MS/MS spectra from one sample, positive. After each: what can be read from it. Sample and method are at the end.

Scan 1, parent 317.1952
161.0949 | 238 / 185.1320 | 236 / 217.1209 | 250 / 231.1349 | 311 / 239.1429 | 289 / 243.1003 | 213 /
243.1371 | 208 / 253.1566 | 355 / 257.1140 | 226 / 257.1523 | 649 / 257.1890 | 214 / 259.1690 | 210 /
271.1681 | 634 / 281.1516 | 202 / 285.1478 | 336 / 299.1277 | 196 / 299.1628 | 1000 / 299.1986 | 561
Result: Ion formula probably C16H29O6+. The call may need more than this one scan. Observed at 487 s.

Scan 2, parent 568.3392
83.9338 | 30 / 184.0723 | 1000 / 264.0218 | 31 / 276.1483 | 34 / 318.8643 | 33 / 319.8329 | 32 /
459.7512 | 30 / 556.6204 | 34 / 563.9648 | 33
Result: Tentatively the lipid LPC 22:6 (C30H50NO7P, [M+H]+). Observed at 538 s.
Peak assignments: 184.0723 C5H15NO4P+

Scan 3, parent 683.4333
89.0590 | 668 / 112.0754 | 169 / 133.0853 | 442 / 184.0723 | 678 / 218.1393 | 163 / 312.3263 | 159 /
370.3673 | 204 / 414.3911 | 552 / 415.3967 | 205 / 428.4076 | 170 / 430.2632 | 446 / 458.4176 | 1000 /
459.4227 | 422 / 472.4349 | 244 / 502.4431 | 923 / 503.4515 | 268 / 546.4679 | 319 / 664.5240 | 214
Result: Low-mass fragments fit 133.0853 C6H13O3+, 112.0754 C6H10NO+, 89.0590 C4H9O2+. Often a marker: 133.0853 (polyethylene glycol unit), 89.0590 (polyethylene glycol unit); isomers are possible. Observed at 566 s.

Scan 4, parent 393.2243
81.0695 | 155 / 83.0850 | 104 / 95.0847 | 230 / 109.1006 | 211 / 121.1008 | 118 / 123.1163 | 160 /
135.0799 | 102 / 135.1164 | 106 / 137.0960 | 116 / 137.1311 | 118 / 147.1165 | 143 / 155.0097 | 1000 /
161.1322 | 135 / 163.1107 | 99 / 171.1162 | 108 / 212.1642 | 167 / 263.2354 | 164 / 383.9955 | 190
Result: Candidate ion formulas, none certain: C20H34NaO6+ 0.11. Low-mass fragments fit 171.1162 C13H15+, 163.1107 C11H15O+, 161.1322 C12H17+, 147.1165 C11H15+, 137.0960 C9H13O+, 135.1164 C10H15+, 135.0799 C9H11O+, 123.1163 C9H15+, 121.1008 C9H13+, 109.1006 C8H13+, 95.0847 C7H11+, 83.0850 C6H11+, 81.0695 C6H9+. Observed at 556 s.

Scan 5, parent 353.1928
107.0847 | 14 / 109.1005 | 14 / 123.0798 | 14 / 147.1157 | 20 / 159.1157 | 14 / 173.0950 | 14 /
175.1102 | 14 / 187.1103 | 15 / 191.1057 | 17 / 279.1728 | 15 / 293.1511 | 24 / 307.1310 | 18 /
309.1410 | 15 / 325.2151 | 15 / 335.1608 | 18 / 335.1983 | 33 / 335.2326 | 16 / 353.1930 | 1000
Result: Ion formula probably C17H30NaO6+. This scan alone may not settle the call. Observed at 514 s.
Peak assignments: 107.0847 C8H11+; 109.1005 C8H13+; 123.0798 C8H11O+; 147.1157 C11H15+; 159.1157 C12H15+; 173.0950 C12H13O+; 175.1102 C12H15O+; 187.1103 C13H15O+; 191.1057 C12H15O2+; 353.1930 C17H30NaO6+ precursor

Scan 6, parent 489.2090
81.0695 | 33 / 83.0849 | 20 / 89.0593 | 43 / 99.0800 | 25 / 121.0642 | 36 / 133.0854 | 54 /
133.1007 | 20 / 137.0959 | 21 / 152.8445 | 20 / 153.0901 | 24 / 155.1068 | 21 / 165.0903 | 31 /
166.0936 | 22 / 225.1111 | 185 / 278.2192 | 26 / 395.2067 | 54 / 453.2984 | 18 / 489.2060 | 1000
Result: Ion formula probably C24H34NaO9+. Observed at 581 s.
Peak assignments: 81.0695 C6H9+; 83.0849 C6H11+; 89.0593 C4H9O2+; 99.0800 C6H11O+; 121.0642 C8H9O+; 133.0854 C6H13O3+; 133.1007 C10H13+; 137.0959 C9H13O+; 153.0901 C9H13O2+; 155.1068 C9H15O2+; 165.0903 C10H13O2+; 225.1111 C12H17O4+; 489.2060 C24H34NaO9+ precursor

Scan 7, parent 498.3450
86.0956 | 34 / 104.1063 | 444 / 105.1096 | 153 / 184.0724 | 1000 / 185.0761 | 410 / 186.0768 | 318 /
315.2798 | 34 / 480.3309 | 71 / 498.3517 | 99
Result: Ion formula probably C24H51NO7P+. The selected precursor is its M+2 isotope peak. Observed at 559 s.

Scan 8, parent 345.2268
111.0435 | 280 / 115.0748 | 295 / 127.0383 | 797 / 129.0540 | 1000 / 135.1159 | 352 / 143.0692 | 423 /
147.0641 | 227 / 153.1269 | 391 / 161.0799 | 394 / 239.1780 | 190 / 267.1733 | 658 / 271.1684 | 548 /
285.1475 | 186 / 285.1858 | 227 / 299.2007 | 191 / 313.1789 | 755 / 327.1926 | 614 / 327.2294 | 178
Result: Ion formula probably C18H33O6+. This ion alone may not settle the call. Observed at 573 s.
Peak assignments: 111.0435 C6H7O2+; 115.0748 C6H11O2+; 127.0383 C6H7O3+; 129.0540 C6H9O3+; 135.1159 C10H15+; 143.0692 C7H11O3+; 147.0641 C6H11O4+; 153.1269 C10H17O+; 161.0799 C7H13O4+

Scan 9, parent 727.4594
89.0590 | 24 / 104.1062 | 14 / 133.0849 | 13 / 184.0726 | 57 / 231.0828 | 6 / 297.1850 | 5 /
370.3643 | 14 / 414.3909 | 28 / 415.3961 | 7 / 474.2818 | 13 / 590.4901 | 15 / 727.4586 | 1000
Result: Low-mass fragments fit 133.0849 C6H13O3+, 104.1062 C5H14NO+, 89.0590 C4H9O2+. Often a marker: 133.0849 (polyethylene glycol unit), 104.1062 (choline), 89.0590 (polyethylene glycol unit); isomers are possible. Observed at 564 s.

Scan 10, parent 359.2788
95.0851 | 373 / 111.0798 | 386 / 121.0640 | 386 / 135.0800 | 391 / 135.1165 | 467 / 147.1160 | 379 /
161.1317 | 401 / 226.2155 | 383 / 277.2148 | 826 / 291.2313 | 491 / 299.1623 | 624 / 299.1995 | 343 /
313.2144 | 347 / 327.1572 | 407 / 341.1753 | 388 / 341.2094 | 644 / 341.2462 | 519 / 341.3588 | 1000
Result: Low-mass fragments fit 147.1160 C11H15+, 135.1165 C10H15+, 135.0800 C9H11O+, 121.0640 C8H9O+, 111.0798 C7H11O+, 95.0851 C7H11+. Observed at 580 s.

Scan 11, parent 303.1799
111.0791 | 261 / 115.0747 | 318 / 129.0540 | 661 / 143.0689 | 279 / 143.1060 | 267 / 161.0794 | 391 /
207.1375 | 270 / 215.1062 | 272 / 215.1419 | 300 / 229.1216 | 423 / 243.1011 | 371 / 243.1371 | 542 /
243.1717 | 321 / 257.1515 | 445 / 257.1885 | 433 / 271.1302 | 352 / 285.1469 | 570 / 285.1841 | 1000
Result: Ion formula probably C15H27O6+. The call may need more than this one scan. Observed at 506 s.

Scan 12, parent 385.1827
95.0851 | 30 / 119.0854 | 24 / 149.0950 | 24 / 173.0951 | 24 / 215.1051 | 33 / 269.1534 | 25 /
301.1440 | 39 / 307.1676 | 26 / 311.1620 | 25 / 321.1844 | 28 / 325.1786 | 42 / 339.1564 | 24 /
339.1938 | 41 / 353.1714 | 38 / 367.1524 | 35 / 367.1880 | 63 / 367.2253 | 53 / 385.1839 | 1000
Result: Low-mass fragments fit 149.0950 C10H13O+, 119.0854 C9H11+, 95.0851 C7H11+. Observed at 477 s.

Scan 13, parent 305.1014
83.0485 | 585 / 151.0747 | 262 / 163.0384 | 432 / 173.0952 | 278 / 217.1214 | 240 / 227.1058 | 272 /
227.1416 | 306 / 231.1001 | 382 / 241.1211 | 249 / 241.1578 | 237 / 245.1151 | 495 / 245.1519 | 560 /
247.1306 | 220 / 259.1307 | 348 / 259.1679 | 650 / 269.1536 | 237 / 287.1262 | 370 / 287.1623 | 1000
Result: Probably not a sample metabolite as such: calcium adduct ion, CaC11H20N3O3Na+. Observed at 392 s.

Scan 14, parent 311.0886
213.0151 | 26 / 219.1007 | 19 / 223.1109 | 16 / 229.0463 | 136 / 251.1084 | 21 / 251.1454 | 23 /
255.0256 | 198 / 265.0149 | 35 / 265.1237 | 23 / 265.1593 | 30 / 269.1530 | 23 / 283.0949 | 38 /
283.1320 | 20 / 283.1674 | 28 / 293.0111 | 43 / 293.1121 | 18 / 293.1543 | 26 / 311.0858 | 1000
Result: C16H16NaO5+; most likely C16H16O5 as [M+Na]+. No structure assigned. This ion alone may not settle the call. Observed at 383 s.
Peak assignments: 213.0151 C10H6NaO4+ (loss of C6H10O); 219.1007 C13H15O3+ (loss of C3HNaO2); 229.0463 C11H10NaO4+ (loss of C5H6O); 255.0256 C12H8NaO5+ (loss of C4H8); 311.0858 C16H16NaO5+ precursor

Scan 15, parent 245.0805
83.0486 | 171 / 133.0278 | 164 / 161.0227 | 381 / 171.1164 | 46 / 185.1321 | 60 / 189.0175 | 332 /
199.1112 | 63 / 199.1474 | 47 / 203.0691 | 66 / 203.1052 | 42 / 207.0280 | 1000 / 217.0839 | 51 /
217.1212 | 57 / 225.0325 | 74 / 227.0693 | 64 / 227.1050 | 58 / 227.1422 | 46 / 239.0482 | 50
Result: Mass differences fit C4H8 to 189.0175. Low-mass fragments fit 83.0486 C5H7O+. Observed at 400 s.

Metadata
Source given for the study: environmental samples
Instrument: LTQ Orbitrap Elite
Run details: method: LC-MS/MS positive mode, LTQ Orbitrap Elite; extract: PPL solid-phase extraction; material: seawater or river water; setting: pier ocean water; latitude and longitude as deposited: 32.87 N, 117.26 W
Data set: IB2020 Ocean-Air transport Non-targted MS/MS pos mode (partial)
